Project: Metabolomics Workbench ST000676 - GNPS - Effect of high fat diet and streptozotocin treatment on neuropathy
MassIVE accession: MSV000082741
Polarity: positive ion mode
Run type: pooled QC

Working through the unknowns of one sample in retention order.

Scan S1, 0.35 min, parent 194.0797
strong (>30%): 91.0532 [C7H7+] 194.0787 [precursor]
medium (5-30%): 65.0377 [C5H5+] 76.0395 [C2H6NO2+] 77.0381 [C6H5+] 101.0934 105.0300 [C5H6NaO+] 107.0467 [C5H8NaO+] 135.0425 135.0882 147.9849 148.0708 176.0700 177.1104
Interpretation: Ion formula probably C8H13NNaO3+.

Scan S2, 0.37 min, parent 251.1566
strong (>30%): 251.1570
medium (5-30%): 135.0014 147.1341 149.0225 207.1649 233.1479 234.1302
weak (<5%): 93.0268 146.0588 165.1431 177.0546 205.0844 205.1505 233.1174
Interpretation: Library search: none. No formula scored well. Neutral losses: CO2 to 207.1649, CH2O2 to 205.1505.

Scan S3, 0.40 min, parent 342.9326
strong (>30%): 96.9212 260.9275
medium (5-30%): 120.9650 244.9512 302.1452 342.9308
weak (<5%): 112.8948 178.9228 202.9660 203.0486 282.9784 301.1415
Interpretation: Likely inorganic or metal-containing ion.

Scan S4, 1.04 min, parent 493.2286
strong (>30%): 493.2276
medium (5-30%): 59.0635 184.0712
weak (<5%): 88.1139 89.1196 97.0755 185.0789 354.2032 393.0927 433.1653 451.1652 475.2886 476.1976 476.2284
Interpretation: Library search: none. No formula scored well. Neutral losses: NH3 to 476.1976. By mass alone: 97.0755 C5H9N2+.

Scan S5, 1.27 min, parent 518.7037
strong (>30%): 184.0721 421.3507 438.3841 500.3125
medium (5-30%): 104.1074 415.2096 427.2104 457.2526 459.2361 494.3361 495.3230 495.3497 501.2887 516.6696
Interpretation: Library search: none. No formula scored well. By mass alone: 104.1074 C5H14NO+. Often a marker: 104.1074 (choline); isomers are possible.

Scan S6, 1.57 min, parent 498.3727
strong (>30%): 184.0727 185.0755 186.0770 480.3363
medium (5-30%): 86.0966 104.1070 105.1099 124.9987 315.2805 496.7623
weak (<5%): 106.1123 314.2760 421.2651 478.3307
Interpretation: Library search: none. No formula scored well. By mass alone: 104.1070 C5H14NO+, 86.0966 C5H12N+. Often a marker: 104.1070 (choline); isomers are possible.

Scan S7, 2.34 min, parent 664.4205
strong (>30%): 664.4149 [precursor]
medium (5-30%): 184.0722 [C5H15NO4P+] 547.3583
weak (<5%): 86.0957 [C5H12N+] 487.2762 488.2832 524.3502 524.3692 [C26H55NO7P+] 524.3913 [C30H54NO6+] 546.3544 [C28H53NO7P+] 548.3571 604.2814 646.3963 646.4142
Interpretation: Ion formula probably C33H63NO10P+.

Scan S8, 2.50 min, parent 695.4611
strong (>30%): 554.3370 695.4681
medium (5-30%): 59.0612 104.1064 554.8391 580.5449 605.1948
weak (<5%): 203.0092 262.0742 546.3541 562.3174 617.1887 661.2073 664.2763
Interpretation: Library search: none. No formula scored well. By mass alone: 104.1064 C5H14NO+, 59.0612 C2H7N2+.

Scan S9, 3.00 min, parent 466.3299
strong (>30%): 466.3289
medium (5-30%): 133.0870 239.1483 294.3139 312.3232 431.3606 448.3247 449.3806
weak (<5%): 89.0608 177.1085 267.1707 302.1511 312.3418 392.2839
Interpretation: Composition C23H49NO6P+; not identified further. A better scan would help confirm this.

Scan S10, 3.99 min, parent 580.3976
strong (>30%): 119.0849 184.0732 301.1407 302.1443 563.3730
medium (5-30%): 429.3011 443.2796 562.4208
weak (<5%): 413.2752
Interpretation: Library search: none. Ranked ion formulas (unconfirmed): C29H59NO8P+ 0.56. Under C29H59NO8P+: peaks explained: 563.3730 C29H56O8P+, 429.3011 C27H41O4+, 184.0732 C5H15NO4P+, 119.0849 C9H11+.

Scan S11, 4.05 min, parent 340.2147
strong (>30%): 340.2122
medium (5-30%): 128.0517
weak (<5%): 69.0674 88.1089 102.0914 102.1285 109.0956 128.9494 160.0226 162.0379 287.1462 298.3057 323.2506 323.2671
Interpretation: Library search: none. No formula scored well. By mass alone: 102.1285 C6H16N+.

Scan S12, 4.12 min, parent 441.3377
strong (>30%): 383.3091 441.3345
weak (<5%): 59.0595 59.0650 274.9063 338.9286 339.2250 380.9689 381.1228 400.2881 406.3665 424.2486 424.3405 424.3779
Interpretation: Ion formula probably C29H45O3+. The call may need more than this one scan.

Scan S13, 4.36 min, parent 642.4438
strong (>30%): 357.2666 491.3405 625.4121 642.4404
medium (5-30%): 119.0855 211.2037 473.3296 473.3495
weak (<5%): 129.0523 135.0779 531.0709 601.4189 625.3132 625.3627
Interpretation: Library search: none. No formula scored well. Neutral losses: NH3 to 625.4121. By mass alone: 119.0855 C9H11+.

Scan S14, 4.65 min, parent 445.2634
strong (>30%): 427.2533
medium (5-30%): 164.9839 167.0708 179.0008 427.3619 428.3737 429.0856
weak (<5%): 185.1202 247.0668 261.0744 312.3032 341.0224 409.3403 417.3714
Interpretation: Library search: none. Ranked ion formulas (unconfirmed): C26H38ClN2O2+ 0.17.

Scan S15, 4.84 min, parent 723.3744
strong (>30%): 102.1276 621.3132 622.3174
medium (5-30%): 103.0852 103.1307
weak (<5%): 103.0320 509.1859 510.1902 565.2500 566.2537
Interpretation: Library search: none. No formula scored well. By mass alone: 103.0852 C4H11N2O+, 102.1276 C6H16N+.

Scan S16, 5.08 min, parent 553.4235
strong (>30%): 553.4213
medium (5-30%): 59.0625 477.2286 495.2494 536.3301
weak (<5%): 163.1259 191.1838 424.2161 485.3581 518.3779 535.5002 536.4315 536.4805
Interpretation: Composition C31H57N2O6+; not identified further. This ion alone may not settle the call.

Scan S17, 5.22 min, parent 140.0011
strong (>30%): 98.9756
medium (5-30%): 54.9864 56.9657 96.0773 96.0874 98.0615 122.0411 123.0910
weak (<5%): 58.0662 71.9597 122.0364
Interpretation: Likely inorganic or metal-containing ion.

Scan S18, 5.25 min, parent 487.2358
strong (>30%): 417.1575 [C19H31O6P2+] 445.3670 487.2390 [precursor]
medium (5-30%): 97.0748 147.0188 147.1146 165.0291 165.0922 209.0769 305.0382 361.1053 427.3605 429.3787
weak (<5%): 151.0762 [C9H11O2+]
Interpretation: Ion formula probably C24H41O6P2+. A better scan would help confirm this.
Ranked candidates for C24H40O6P2 [M+H]+: CC(C)(C)COP1OCC2(CO1)COP(Oc1ccc(C(C)(C)C)cc1C(C)(C)C)OC2 (in silico) (13%); something else (87%)

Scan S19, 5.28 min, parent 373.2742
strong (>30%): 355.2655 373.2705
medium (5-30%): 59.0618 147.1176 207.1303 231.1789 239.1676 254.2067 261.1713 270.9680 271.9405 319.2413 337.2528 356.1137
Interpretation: Likely formula C24H36O3 ([M+H]+, ion C24H37O3+).

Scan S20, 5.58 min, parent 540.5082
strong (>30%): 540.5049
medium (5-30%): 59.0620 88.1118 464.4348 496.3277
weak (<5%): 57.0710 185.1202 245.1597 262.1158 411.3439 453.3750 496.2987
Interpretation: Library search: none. No formula scored well. By mass alone: 88.1118 C5H14N+, 57.0710 C4H9+.

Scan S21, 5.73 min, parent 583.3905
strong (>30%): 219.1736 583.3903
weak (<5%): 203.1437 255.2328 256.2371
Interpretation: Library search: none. Ranked ion formulas (unconfirmed): C38H51N2O3+ 0.14; C32H55O9+ 0.10.

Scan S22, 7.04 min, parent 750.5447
strong (>30%): 387.2905 750.5400 [precursor]
medium (5-30%): 184.0731 [C5H15NO4P+] 186.0780 359.2579 [C23H35O3+] 361.2733 [C23H37O3+] 364.2636 [C25H34NO+] 392.2942 603.5327 [C39H71O4+] 609.5193 609.5428
weak (<5%): 185.0809 [C9H13O4+] 390.2798 [C27H36NO+] 748.1976
Interpretation: Composition C43H77NO7P+; not identified further. Likely class: Glycerophospholipids. A better scan would help confirm this.

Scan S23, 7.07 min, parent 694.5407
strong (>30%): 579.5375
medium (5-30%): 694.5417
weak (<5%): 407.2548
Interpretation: Ion formula probably C37H77NO8P+.

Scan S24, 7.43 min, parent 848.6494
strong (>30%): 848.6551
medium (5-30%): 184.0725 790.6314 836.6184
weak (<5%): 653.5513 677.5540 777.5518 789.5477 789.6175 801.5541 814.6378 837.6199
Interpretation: Ion formula probably C50H91NO7P+.

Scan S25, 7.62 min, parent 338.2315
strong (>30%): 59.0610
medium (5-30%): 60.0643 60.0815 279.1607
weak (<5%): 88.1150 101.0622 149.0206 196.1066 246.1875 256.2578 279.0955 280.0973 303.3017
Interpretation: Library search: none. No formula scored well. By mass alone: 60.0815 C3H10N+, 59.0610 C2H7N2+.

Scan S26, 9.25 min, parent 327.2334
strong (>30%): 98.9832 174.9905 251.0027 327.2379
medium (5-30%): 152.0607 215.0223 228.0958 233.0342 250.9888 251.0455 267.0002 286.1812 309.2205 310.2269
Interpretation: Ion formula probably C22H31O2+. A better scan would help confirm this.

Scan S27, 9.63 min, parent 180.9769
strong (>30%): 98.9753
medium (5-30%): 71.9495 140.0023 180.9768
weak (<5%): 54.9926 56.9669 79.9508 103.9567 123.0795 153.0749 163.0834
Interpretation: Likely inorganic or metal-containing ion.

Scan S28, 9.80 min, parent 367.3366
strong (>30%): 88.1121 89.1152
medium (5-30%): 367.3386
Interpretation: Ion formula probably C27H43+. Possibly formed in the source. Some main peaks are unassigned, so the spectrum may be mixed.

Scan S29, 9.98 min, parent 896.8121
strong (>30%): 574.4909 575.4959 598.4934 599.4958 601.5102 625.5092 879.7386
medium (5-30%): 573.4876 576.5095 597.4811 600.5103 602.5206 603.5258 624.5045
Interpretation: Ion formula probably C58H106NO5+. This ion alone may not settle the call.
